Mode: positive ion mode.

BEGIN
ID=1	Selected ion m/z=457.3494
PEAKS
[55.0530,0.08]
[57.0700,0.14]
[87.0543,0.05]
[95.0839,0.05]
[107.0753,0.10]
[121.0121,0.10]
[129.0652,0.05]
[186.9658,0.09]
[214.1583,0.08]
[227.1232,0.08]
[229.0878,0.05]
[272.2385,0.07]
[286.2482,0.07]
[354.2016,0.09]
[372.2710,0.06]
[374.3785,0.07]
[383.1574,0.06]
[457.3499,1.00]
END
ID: Fragments with one fitting formula: 129.0652 C5H9N2O2+, 57.0700 C4H9+. No confident formula. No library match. RT 24.5 min.

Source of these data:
Source: Pseudomonas aeruginosa
MS platform: timsTOF Pro
Sample metadata: medium: LB medium; material: bacterial cell pellet; time: grown to OD600 about 2; method: reversed-phase C18 LC-MS, ESI positive, timsTOF Pro; extract: methanol; strain: isolate F1959
Data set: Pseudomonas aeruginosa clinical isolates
